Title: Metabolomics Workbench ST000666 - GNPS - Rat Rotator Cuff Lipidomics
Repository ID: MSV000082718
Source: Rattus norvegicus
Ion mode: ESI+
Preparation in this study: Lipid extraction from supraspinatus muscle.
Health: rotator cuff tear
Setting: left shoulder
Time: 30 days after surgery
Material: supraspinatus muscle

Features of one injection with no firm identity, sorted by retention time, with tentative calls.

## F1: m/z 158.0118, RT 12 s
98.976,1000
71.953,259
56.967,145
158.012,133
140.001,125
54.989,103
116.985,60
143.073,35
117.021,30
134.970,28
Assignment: Reads as inorganic or metal-containing ion.

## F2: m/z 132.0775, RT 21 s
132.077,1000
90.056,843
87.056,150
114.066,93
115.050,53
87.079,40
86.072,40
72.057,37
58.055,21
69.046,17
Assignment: Best ion formula, uncertain: C4H10N3O2+. A better scan would help confirm this.
Ranked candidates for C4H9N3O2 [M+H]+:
  Creatine, CN(CC(=O)O)C(=N)N: 46%
  none of these: 54%
Annotated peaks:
  132.077 = C4H10N3O2+ (precursor)
  115.050 = C4H7N2O2+ loss of NH3
  114.066 = C4H8N3O+ loss of H2O
  90.056 = C3H8NO2+ loss of CH2N2
  87.056 = C3H7N2O+ loss of CH3NO
  86.072 = C3H8N3+ loss of CH2O2

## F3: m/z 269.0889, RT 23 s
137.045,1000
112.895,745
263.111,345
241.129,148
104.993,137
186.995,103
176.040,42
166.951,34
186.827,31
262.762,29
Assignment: Likely Inosine, O=c1nc[nH]c2c1ncn2C1OC(CO)C(O)C1O (C10H12N4O5, [M+H]+). Some main peaks are unassigned, so the spectrum may be mixed.

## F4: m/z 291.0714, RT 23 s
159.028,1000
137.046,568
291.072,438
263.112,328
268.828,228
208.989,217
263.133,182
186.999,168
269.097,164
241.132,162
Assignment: Best ion formula, uncertain: C10H12N4NaO5+. Another ion of the same compound would help confirm this.

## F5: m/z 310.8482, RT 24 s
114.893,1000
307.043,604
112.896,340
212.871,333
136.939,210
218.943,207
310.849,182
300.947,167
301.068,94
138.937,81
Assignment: Reads as inorganic or metal-containing ion.

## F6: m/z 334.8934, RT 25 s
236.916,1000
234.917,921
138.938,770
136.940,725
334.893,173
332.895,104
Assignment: Reads as inorganic or metal-containing ion.

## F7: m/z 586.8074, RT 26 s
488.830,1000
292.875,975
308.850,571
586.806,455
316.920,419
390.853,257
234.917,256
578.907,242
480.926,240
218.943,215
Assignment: Reads as inorganic or metal-containing ion.

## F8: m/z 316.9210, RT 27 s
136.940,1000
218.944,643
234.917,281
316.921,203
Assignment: Likely salt cluster ion: C4H9O8PNaK2+.

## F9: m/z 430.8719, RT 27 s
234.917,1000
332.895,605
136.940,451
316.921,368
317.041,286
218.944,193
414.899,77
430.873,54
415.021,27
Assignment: Reads as inorganic or metal-containing ion.

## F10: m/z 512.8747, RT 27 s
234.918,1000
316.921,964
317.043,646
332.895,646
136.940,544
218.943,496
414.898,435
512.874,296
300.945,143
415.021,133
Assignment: Reads as inorganic or metal-containing ion.

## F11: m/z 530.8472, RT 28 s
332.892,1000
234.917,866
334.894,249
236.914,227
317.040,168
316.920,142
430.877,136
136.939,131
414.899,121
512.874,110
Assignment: Reads as inorganic or metal-containing ion.

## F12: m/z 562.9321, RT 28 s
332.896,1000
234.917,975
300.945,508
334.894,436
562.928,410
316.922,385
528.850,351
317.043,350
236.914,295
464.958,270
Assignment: Reads as inorganic or metal-containing ion.

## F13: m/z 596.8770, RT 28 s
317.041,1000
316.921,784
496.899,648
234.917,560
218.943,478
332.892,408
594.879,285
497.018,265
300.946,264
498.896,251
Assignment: Reads as inorganic or metal-containing ion.

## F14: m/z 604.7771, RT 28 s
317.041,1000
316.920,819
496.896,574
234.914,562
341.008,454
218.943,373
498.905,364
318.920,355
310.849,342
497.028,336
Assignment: Reads as inorganic or metal-containing ion.

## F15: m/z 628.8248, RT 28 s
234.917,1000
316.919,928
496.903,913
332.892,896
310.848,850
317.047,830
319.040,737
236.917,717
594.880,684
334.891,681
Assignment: Reads as inorganic or metal-containing ion.

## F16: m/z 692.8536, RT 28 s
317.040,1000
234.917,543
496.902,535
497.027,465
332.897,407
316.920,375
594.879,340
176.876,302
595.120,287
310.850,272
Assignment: Reads as inorganic or metal-containing ion.

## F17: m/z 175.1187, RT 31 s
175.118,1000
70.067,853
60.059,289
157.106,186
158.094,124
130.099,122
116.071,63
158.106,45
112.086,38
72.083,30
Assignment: Composition C6H15N4O2+; not identified further. A better scan would help confirm this.

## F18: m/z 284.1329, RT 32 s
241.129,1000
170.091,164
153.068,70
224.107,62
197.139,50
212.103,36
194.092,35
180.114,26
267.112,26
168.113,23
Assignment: Tentative formulas, best first: C10H22NO8+ (score 0.14, explains 32%).

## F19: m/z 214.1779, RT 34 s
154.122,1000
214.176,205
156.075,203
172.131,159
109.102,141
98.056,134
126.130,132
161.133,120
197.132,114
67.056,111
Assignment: Precursor loses C3H6 to 172.131.

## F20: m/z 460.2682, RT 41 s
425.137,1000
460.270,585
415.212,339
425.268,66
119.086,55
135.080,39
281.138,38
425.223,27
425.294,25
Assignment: Precursor loses C2H7N to 415.212. Small ions: 119.086 C9H11+.

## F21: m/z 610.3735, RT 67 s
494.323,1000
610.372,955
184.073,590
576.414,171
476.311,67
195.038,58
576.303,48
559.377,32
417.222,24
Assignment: Likely the lipid PC 21:1;O2 (C29H56NO10P, [M+H]+). A better scan would help confirm this.
Annotated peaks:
  610.372 = C29H57NO10P+ (precursor)
  494.323 = C24H49NO7P+
  476.311 = C24H47NO6P+
  184.073 = C5H15NO4P+

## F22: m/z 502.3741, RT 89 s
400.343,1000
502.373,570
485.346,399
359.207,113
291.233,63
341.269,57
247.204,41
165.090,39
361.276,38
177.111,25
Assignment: Best ion formula, uncertain: C27H52NO7+. A better scan would help confirm this.
Annotated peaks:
  502.373 = C27H52NO7+ (precursor)
  485.346 = C27H49O7+ loss of NH3
  400.343 = C23H46NO4+
  359.207 = C18H31O7+
  341.269 = C20H37O4+

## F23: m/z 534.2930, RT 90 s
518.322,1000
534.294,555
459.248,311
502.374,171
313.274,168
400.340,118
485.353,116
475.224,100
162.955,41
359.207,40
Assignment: Best ion formula, uncertain: C24H50KNO7P+. A better scan would help confirm this. Some main peaks are unassigned, so the spectrum may be mixed.

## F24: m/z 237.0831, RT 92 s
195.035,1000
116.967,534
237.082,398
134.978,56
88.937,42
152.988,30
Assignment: Likely calcium adduct ion: CaC8H21O3S+.

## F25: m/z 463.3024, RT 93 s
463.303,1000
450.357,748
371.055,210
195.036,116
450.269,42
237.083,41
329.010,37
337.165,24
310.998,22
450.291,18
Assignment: Composition C25H44NaO6+; not identified further. Another ion of the same compound would help confirm this. Some main peaks are unassigned, so the spectrum may be mixed.

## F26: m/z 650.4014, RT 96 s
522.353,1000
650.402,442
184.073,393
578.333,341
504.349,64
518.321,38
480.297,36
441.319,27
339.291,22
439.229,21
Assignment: Likely the lipid PC 24:2;O2 (C32H60NO10P, [M+H]+). A better scan would help confirm this.
Annotated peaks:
  650.402 = C32H61NO10P+ (precursor)
  522.353 = C26H53NO7P+
  184.073 = C5H15NO4P+

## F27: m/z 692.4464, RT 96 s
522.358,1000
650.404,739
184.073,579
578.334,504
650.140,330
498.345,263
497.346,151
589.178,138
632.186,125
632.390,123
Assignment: Tentative formulas, best first: C35H67NO10P+ (score 0.08, explains 67%).

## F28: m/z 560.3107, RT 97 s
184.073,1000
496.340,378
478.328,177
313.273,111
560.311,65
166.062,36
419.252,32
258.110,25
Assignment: Tentatively the lipid LPC 18:1 or its isomer PC O-18:1 (C26H52NO7P, [M+K]+). Another ion of the same compound would help confirm this.
Annotated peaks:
  560.311 = C26H52KNO7P+ (precursor)
  313.273 = C19H37O3+

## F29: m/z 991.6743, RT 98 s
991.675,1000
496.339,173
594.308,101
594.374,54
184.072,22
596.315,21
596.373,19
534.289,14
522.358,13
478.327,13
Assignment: Tentatively the lipid LPC 16:0 (C24H50NO7P, [2M+H]+). Another ion of the same compound would help confirm this.
Annotated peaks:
  991.675 = C48H101N2O14P2+ (precursor)
  478.327 = C24H49NO6P+
  184.072 = C9H12O4+•

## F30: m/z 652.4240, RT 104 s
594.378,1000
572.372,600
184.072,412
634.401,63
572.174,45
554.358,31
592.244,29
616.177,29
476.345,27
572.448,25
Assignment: Tentative formulas, best first: C39H58NO7+ (score 0.11, explains 66%).

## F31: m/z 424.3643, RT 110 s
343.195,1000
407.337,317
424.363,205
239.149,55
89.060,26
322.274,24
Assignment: Composition C22H50NO6+; not identified further. Some main peaks are unassigned, so the spectrum may be mixed.

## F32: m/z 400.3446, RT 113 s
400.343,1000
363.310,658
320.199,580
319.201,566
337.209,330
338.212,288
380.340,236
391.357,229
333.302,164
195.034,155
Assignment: Precursor loses HF to 380.340.

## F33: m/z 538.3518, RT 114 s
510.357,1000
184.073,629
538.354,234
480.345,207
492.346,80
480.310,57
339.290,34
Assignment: Tentatively the lipid PC 18:0 (C26H52NO8P, [M+H]+). A better scan would help confirm this.
Annotated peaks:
  538.354 = C26H53NO8P+ (precursor)
  510.357 = C25H53NO7P+ loss of CO
  492.346 = C25H51NO6P+ loss of CH2O2
  480.345 = C24H51NO6P+ loss of C2H2O2
  480.310 = C23H47NO7P+ loss of C3H6O
  184.073 = C5H15NO4P+

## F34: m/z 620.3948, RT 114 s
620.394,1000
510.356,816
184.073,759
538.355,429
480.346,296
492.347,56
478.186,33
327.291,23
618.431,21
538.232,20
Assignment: Best ion formula, uncertain: C31H59NO9P+.
Annotated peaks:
  620.394 = C31H59NO9P+ (precursor)
  510.356 = C25H53NO7P+
  492.347 = C25H51NO6P+
  480.346 = C24H51NO6P+
  184.073 = C5H15NO4P+
